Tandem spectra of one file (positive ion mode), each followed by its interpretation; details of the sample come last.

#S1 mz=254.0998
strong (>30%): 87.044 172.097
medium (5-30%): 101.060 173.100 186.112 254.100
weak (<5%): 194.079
[M+Na]+ of C10H17NO5; best candidate, uncertain: 2-[acetyl(2-acetyloxyethyl)amino]ethyl acetate, CC(=O)OCCN(CCOC(C)=O)C(C)=O. Likely class: Carboxylic acids and derivatives. It comes off at 2.7 min.
Structure candidates for C10H17NO5 [M+Na]+, most likely first: 2-[acetyl(2-acetyloxyethyl)amino]ethyl acetate, CC(=O)OCCN(CCOC(C)=O)C(C)=O (0.64); none of these (0.36)

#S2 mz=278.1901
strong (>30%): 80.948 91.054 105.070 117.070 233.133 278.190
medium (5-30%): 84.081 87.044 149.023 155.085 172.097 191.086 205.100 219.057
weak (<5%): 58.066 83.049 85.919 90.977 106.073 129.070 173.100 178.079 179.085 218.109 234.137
Composition C20H24N+; not identified further. Likely class: Dibenzocycloheptenes. It comes off at 2.9 min.

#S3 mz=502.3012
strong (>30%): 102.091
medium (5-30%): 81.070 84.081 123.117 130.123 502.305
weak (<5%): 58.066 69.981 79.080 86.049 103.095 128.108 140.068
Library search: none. Candidate ion formulas, none certain: C25H44NO9+ 0.58. Fragments with one fitting formula: 123.117 C9H15+, 84.081 C5H10N+, 81.070 C6H9+. It comes off at 2.7 min.

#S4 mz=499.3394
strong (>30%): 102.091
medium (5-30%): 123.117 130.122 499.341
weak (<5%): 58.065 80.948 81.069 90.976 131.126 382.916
Best ion formula, uncertain: C26H47N2O7+. A better scan would help confirm this. It comes off at 2.7 min.

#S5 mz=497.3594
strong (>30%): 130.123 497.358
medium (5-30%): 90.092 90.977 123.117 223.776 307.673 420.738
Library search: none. Candidate ion formulas, none certain: C27H49N2O6+ 0.12. Fragments with one fitting formula: 123.117 C9H15+, 90.092 C4H12NO+. It comes off at 2.7 min.

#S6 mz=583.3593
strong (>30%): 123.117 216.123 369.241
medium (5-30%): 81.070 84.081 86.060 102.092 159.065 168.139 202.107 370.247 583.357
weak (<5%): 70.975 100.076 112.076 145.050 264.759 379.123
Best ion formula, uncertain: C30H51N2O9+. This ion alone may not settle the call. It comes off at 2.7 min.

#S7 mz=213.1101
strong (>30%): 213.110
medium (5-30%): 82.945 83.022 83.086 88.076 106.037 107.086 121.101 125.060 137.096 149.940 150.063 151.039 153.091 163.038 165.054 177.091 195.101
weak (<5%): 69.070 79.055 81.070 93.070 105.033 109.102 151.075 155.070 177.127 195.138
Best ion formula, uncertain: C9H18NaO4+. This spectrum alone may not be enough to confirm it. It comes off at 2.7 min.

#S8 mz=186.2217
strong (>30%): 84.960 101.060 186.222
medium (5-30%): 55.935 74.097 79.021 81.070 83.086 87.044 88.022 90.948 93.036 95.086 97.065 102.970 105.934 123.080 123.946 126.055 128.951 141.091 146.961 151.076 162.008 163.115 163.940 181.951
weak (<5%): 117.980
Best ion formula, uncertain: C12H28N+. Much of the strong signal is not assigned to this ion. It comes off at 2.6 min.

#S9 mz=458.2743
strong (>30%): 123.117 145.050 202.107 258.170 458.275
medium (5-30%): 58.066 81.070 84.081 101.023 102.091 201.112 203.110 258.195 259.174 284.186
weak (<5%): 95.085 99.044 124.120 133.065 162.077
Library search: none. Candidate ion formulas, none certain: C23H40NO8+ 0.44. Fragments with one fitting formula: 123.117 C9H15+, 101.023 C4H5O3+, 84.081 C5H10N+, 81.070 C6H9+, 58.066 C3H8N+. Possible markers: 84.081 (lysine or pipecolate immonium). It comes off at 2.6 min.

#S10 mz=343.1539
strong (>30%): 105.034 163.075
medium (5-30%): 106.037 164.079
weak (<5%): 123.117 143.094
[M+H]+ of C20H22O5; best candidate, uncertain: Di(propylene glycol) dibenzoate, CC(COCC(C)OC(=O)c1ccccc1)OC(=O)c1ccccc1. It comes off at 2.8 min.
Structure candidates for C20H22O5 [M+H]+, most likely first: Di(propylene glycol) dibenzoate, CC(COCC(C)OC(=O)c1ccccc1)OC(=O)c1ccccc1 (0.60); 2-(2-benzoyloxypropoxy)propyl benzoate, CC(COC(=O)c1ccccc1)OCC(C)OC(=O)c1ccccc1 (0.11); 3-(3-benzoyloxypropoxy)propyl benzoate, O=C(OCCCOCCCOC(=O)c1ccccc1)c1ccccc1 (0.10); 2-(1-benzoyloxypropan-2-yloxy)propyl benzoate, CC(COC(=O)c1ccccc1)OC(C)COC(=O)c1ccccc1 (0.09); none of these (0.10)

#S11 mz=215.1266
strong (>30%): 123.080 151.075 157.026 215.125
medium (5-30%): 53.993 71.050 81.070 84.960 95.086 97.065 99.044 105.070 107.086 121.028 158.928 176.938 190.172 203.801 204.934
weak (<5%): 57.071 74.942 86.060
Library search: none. No confident formula. Fragments with one fitting formula: 107.086 C8H11+, 95.086 C7H11+, 81.070 C6H9+, 71.050 C4H7O+, 57.071 C4H9+. It comes off at 2.6 min.

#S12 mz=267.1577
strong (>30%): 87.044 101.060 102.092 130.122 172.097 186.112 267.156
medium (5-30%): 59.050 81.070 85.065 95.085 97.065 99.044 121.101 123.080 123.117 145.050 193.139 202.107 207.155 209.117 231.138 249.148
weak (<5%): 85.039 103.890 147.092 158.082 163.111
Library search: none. No confident formula. Mass differences fit H2O to 249.148, 2 H2O to 231.138. Fragments with one fitting formula: 147.092 C9H11N2+, 123.117 C9H15+, 121.101 C9H13+, 95.085 C7H11+, 87.044 C4H7O2+, 81.070 C6H9+, 59.050 C3H7O+. It comes off at 2.7 min.

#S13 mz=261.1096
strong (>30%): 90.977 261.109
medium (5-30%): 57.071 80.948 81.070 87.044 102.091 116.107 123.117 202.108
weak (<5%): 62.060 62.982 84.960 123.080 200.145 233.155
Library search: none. No confident formula. Fragments with one fitting formula: 123.117 C9H15+, 87.044 C4H7O2+, 81.070 C6H9+, 62.060 C2H8NO+, 57.071 C4H9+. It comes off at 2.8 min.

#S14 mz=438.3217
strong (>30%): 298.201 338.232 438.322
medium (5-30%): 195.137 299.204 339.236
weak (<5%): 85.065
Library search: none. Candidate ion formulas, none certain: C25H44NO5+ 0.74. It comes off at 2.9 min.

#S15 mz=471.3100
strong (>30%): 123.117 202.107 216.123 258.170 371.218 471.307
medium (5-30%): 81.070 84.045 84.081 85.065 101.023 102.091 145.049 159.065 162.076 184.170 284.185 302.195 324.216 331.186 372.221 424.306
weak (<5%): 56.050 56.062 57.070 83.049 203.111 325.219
Best ion formula, uncertain: C24H43N2O7+. A better scan would help confirm this. It comes off at 2.8 min.

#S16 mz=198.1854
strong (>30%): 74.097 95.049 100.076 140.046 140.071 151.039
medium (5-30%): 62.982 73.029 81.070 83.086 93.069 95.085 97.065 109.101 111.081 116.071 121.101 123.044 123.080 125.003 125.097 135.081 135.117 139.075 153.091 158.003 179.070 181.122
Likely formula C12H23NO ([M+H]+, ion C12H24NO+). It comes off at 2.9 min.

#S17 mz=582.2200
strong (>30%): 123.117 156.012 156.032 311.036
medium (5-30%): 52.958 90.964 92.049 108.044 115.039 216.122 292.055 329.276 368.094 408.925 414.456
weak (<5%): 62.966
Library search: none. No confident formula. Fragments with one fitting formula: 123.117 C9H15+, 115.039 C5H7O3+, 92.049 C6H6N+. It comes off at 2.8 min.

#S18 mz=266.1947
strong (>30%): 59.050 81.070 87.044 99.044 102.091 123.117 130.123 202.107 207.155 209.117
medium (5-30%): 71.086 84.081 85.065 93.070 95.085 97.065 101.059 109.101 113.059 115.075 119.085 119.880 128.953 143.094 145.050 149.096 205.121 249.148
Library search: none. Candidate ion formulas, none certain: C12H28NO5+ 0.08. Fragments with one fitting formula: 123.117 C9H15+, 119.085 C9H11+, 109.101 C8H13+, 95.085 C7H11+, 93.070 C7H9+, 84.081 C5H10N+, 81.070 C6H9+, 59.050 C3H7O+. Possible markers: 84.081 (lysine or pipecolate immonium). It comes off at 2.8 min.

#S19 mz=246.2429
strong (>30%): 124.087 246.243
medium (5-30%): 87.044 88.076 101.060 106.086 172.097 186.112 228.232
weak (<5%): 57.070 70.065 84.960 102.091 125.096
Composition C14H32NO2+; not identified further. It comes off at 2.8 min.

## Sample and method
Acquired on: Q Exactive
Sample: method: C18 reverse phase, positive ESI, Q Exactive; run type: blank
Keywords: SEED, untargeted metabolomics, fecal
